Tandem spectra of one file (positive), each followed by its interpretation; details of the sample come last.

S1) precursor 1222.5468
327.0309[919]
345.1414[399] (C15H23NO8+•)
413.0237[740]
431.1416[680] (C33H19O+)
498.6901[354]
499.3115[489] (C23H47O11+)
517.2718[681] (C36H37O3+)
585.0959[822]
603.2397[604]
671.1731[999]
689.4540[479]
757.3633[498] (C37H57O16+)
775.4564[351] (C43H67O12+)
843.2864[335] (C38H51O21+)
ID: Tentative composition C56H88NO28+. This ion alone may not settle the call. tR 277 s.

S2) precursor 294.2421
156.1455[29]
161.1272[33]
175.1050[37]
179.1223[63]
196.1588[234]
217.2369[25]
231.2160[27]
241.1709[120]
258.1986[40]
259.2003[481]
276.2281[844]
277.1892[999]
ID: Tentative composition C18H32NO2+. This scan alone may not settle the call. Some main peaks are unassigned, so the spectrum may be mixed. tR 307 s.

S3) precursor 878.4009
240.9855[444]
326.9724[493]
345.1243[567]
413.2591[337]
431.1437[571] (C33H19O+)
499.1530[373] (C18H29NO15+•)
517.2091[825] (C20H37O15+)
585.3668[360] (C34H51NO7+•)
603.3015[748] (C29H47O13+)
671.2147[240]
689.3007[322] (C32H49O16+)
775.3105[182]
860.4810[979]
861.3973[999] (C40H63NO19+•)
ID: Tentative composition C40H64NO20+. This ion alone may not settle the call. tR 263 s.

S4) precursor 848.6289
99.0798[65] (C6H11O+)
115.0751[245] (C6H11O2+)
117.0907[999] (C6H13O2+)
157.1220[83] (C9H17O2+)
175.1325[306] (C9H19O3+)
184.0734[97]
199.1818[50]
227.1754[113]
233.1743[89] (C12H25O4+)
340.2582[53]
396.2218[122] (C17H34NO9+)
509.3080[117]
577.3738[64]
622.3963[46]
ID: [M+NH4]+ of C42H86O15, probably CC(O)COC(C)COC(C)COC(C)COC(C)COC(C)COC(C)COC(C)COC(C)COC(C)COC(C)COC(C)COC(C)COC(C)CO. Likely class: Organooxygen compounds. tR 317 s.
Candidates for C42H86O15 [M+NH4]+, with the chance of each: CC(O)COC(C)COC(C)COC(C)COC(C)COC(C)COC(C)COC(C)COC(C)COC(C)COC(C)COC(C)COC(C)COC(C)CO: 73%; none of these: 27%

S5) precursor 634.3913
309.1537[107]
408.2537[159]
422.2601[148] (C17H36N5O7+)
493.3518[54]
520.7387[60]
521.3666[999]
535.3331[343] (C27H45N5O6+•)
549.2971[281]
558.3967[246]
563.3751[63]
589.3342[133] (C29H45N6O7+)
606.4511[632]
616.3820[289] (C31H50N7O6+)
617.4445[128]
ID: Tentative composition C31H52N7O7+. This scan alone may not settle the call. tR 271 s.

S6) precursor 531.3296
112.0517[221]
135.0802[183] (C9H11O+)
147.0802[999] (C10H11O+)
179.0701[432] (C10H11O3+)
247.0962[387] (C14H15O4+)
287.1273[688] (C17H19O4+)
305.1376[350] (C17H21O5+)
339.1939[235] (C22H27O3+)
353.2111[184] (C23H29O3+)
395.2567[322] (C26H35O3+)
461.3031[218]
479.3146[471]
497.3253[243]
531.3342[329] (C31H47O7+ precursor)
ID: Tentative composition C31H47O7+. tR 305 s.

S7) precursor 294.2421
99.0801[190] (C6H11O+)
121.1011[108] (C9H13+)
135.1167[156] (C10H15+)
145.1012[72] (C11H13+)
151.1117[163] (C10H15O+)
161.1324[240] (C12H17+)
163.1116[118] (C11H15O+)
179.1430[738] (C12H19O+)
196.1696[474] (C12H22NO+)
241.1951[127] (C18H25+)
259.2054[326] (C18H27O+)
276.2321[91] (C18H30NO+)
277.2160[999] (C18H29O2+)
294.2424[689] (C18H32NO2+ precursor)
ID: Tentatively the lipid FA 18:3;O amide (C18H31NO2, [M+H]+). tR 307 s.

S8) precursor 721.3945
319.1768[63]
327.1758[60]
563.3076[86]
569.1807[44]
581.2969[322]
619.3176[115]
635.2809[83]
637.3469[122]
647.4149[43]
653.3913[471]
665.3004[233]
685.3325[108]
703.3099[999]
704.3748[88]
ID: Tentative composition C43H53N4O6+. Some main peaks are unassigned, so the spectrum may be mixed. tR 289 s.

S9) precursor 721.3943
495.2879[42] (C34H39O3+)
541.3142[35]
563.2766[40]
569.2551[83]
581.2856[939] (C37H41O6+)
619.3528[118] (C40H47N2O4+)
635.4056[34]
637.2756[253]
653.3220[999] (C42H43N3O4+•)
665.3137[633]
685.4050[84]
702.6433[129]
703.4457[664]
704.4521[41]
ID: Tentative composition C43H53N4O6+. tR 307 s.

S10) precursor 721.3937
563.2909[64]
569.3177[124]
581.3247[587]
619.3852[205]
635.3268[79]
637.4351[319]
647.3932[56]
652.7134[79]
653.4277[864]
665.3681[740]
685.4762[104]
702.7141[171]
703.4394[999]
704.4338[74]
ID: Tentative composition C43H53N4O6+. This scan alone may not settle the call. Some main peaks are unassigned, so the spectrum may be mixed. tR 298 s.

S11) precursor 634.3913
168.0765[999] (C7H10N3O2+)
199.1802[231] (C11H23N2O+)
227.1751[451] (C12H23N2O2+)
236.1389[239] (C12H18N3O2+)
267.1447[159] (C12H19N4O3+)
281.1603[662] (C13H21N4O3+)
295.1393[604] (C13H19N4O4+)
309.1551[579] (C14H21N4O4+)
404.2285[403] (C20H30N5O4+)
408.2232[876] (C19H30N5O5+)
422.2388[421] (C20H32N5O5+)
436.2184[226] (C20H30N5O6+)
493.3129[170]
521.3079[236] (C25H41N6O6+)
ID: Ion C31H52N7O7+, likely [M+H]+ of C31H51N7O7; structure open. tR 281 s.

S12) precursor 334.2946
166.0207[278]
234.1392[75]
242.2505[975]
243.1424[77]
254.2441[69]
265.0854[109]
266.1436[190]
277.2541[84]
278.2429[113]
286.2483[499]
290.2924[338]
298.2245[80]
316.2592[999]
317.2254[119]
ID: Tentative composition C18H40NO4+. tR 311 s.

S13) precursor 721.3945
179.0338[257]
239.0914[288]
251.0913[999]
275.1274[188]
291.1218[272]
301.1433[191]
327.1940[312] (C21H27O3+)
343.1902[287]
359.1839[217]
545.2531[186] (C34H33N4O3+)
551.2722[203]
563.2640[351] (C34H35N4O4+)
581.2758[468] (C34H37N4O5+)
721.3963[415] (C43H53N4O6+ precursor)
ID: Tentative composition C43H53N4O6+. This scan alone may not settle the call. tR 288 s.

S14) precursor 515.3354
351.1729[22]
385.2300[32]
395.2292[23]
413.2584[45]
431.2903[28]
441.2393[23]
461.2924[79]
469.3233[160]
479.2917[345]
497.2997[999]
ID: Ion formula C31H47O6+; adduct and structure open. This scan alone may not settle the call. Some main peaks are unassigned, so the spectrum may be mixed. tR 305 s.

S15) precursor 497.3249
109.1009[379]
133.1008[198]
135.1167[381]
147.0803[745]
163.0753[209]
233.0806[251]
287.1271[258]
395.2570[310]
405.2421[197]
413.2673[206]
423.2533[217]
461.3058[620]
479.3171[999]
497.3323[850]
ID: Small ions: 135.1167 C10H15+, 133.1008 C10H13+, 109.1009 C8H13+. No confident formula. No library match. tR 316 s.

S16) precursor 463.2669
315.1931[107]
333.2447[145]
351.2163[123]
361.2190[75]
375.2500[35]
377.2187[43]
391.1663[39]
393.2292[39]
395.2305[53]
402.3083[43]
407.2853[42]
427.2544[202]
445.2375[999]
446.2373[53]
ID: Ion formula C26H39O7+; adduct and structure open. This scan alone may not settle the call. Some main peaks are unassigned, so the spectrum may be mixed. tR 303 s.

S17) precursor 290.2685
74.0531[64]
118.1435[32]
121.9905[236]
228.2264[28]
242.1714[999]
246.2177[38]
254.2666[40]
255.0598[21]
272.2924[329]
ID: Tentative composition C16H36NO3+. This scan alone may not settle the call. Some main peaks are unassigned, so the spectrum may be mixed. tR 309 s.

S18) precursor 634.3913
295.0914[45]
309.1313[74]
404.3345[48]
408.2388[161]
422.2219[138]
493.3424[55]
521.3239[999] (C29H41N6O3+)
535.3254[298]
549.2967[286]
558.3834[108]
589.3961[150] (C30H51N7O5+•)
606.4080[631]
616.3666[155]
617.5176[57]
ID: Tentative composition C31H52N7O7+. This scan alone may not settle the call. tR 281 s.

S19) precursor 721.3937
123.1164[292] (C9H15+)
137.1323[296] (C10H17+)
155.0335[318] (C7H7O4+)
239.0908[438]
251.0906[288] (C13H15O5+)
291.1215[280] (C16H19O5+)
343.1891[277]
545.2547[297] (C34H33N4O3+)
563.2636[683] (C34H35N4O4+)
581.2753[999] (C34H37N4O5+)
619.3276[363] (C38H43N4O4+)
637.3377[326]
703.3875[291]
721.3941[446] (C43H53N4O6+ precursor)
ID: Tentative composition C43H53N4O6+. This scan alone may not settle the call. tR 298 s.

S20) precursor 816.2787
91.0538[210] (C7H7+)
291.0649[132] (C18H11O4+)
308.0677[26]
309.0754[999] (C18H13O5+)
321.0753[94] (C19H13O5+)
399.1223[187] (C25H19O5+)
ID: Tentative composition C50H42NO10+. tR 302 s.
Candidates for C50H38O10 [M+NH4]+, with the chance of each: O=C(Cc1ccccc1)Oc1c(OC(=O)Cc2ccccc2)c(-c2ccc(O)cc2)c(OC(=O)Cc2ccccc2)c(OC(=O)Cc2ccccc2)c1-c1ccc(O)cc1: 45%; none of these: 55%

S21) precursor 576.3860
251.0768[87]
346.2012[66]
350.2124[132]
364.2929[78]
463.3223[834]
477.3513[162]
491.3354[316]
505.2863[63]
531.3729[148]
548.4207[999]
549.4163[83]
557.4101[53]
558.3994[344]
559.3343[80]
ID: Tentative composition C29H50N7O5+. This scan alone may not settle the call. tR 265 s.

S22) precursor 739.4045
179.0336[158] (C9H7O4+)
219.0647[51] (C12H11O4+)
223.0961[46]
235.0960[87]
251.0910[999]
275.1273[102]
291.1224[67]
293.1382[45]
327.1949[109] (C21H27O3+)
345.2048[98]
359.1839[40]
581.2733[54] (C34H37N4O5+)
599.2846[60] (C34H39N4O6+)
739.4141[97]
ID: Tentative composition C43H55N4O7+. This ion alone may not settle the call. tR 287 s.

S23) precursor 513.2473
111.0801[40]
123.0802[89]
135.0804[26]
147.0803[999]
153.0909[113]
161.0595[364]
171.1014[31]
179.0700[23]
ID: Formula candidates: C29H37O8+ 0.80. Assuming C29H37O8+: assigned ions: 161.0595 C10H9O2+, 153.0909 C9H13O2+, 147.0803 C10H11O+, 123.0802 C8H11O+, 111.0801 C7H11O+. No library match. tR 297 s.

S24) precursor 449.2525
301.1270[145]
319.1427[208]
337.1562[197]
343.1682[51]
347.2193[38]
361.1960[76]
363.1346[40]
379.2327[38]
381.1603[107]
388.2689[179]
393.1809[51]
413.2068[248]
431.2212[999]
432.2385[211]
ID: Ion formula C25H37O7+; adduct and structure open. This scan alone may not settle the call. Some main peaks are unassigned, so the spectrum may be mixed. tR 262 s.

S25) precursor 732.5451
97.0643[41] (C6H9O+)
99.0800[48] (C6H11O+)
101.0957[27]
115.0750[228] (C6H11O2+)
117.0907[903] (C6H13O2+)
157.1219[65] (C9H17O2+)
175.1325[307] (C9H19O3+)
184.0736[25]
227.1752[52]
233.1745[74] (C12H25O4+)
449.2762[25]
504.2846[24]
672.3384[999]
732.5453[117] (C36H78NO13+ precursor)
ID: Ion formula C36H78NO13+; adduct and structure open. Likely class: Organooxygen compounds. tR 279 s.

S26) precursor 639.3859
308.2324[33]
379.2183[135]
393.2438[22]
445.3387[39]
464.3447[28]
491.7345[64]
492.3517[999] (C26H46N5O4+)
526.2739[47]
594.3997[29]
611.3871[939] (C33H51N6O5+)
612.0828[27]
621.3859[135]
ID: Tentative composition C34H51N6O6+. This scan alone may not settle the call. tR 260 s.

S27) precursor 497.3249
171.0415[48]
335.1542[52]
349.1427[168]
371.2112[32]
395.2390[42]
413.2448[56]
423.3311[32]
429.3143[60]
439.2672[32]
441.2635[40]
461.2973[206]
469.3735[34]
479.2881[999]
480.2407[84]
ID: Ion formula C31H45O5+; adduct and structure open. This scan alone may not settle the call. Some main peaks are unassigned, so the spectrum may be mixed. tR 305 s.

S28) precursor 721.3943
95.0850[341] (C7H11+)
109.1009[301] (C8H13+)
151.1479[275] (C11H19+)
155.0339[360]
221.0804[330]
239.0912[619]
343.1902[279]
409.2379[277]
499.1954[400] (C28H27N4O5+)
545.2549[285] (C34H33N4O3+)
563.2633[565] (C34H35N4O4+)
581.2744[999] (C34H37N4O5+)
619.3293[303] (C38H43N4O4+)
653.3309[279] (C38H45N4O6+)
ID: Tentative composition C43H53N4O6+. This scan alone may not settle the call. tR 307 s.

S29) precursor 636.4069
110.0710[643] (C5H8N3+)
209.1394[240] (C10H17N4O+)
237.1342[320] (C11H17N4O2+)
239.1137[406] (C10H15N4O3+)
338.1820[340] (C15H24N5O4+)
421.2190[339]
436.2911[199] (C22H38N5O4+)
439.2291[224] (C19H31N6O6+)
509.3441[246]
519.3278[213]
537.3391[327] (C26H45N6O6+)
608.4128[328] (C30H54N7O6+)
618.3972[425] (C31H52N7O6+)
636.4076[999] (C31H54N7O7+ precursor)
ID: Ion C31H54N7O7+, likely [M+H]+ of C31H53N7O7; structure open. tR 295 s.

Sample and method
Source given for the study: soil microbial community
Instrument: LTQ Orbitrap Velos Pro
Preparation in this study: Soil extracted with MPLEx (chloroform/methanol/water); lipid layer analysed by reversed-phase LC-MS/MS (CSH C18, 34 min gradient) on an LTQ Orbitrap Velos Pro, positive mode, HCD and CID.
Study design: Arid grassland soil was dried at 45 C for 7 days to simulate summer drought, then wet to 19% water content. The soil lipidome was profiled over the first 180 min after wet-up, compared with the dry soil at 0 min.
Run details: time: 90 min after wet-up; method: LC-MS/MS positive mode, reversed-phase lipidomics; treatment: rewetting with water to 19% gravimetric water; material: arid grassland soil
Title: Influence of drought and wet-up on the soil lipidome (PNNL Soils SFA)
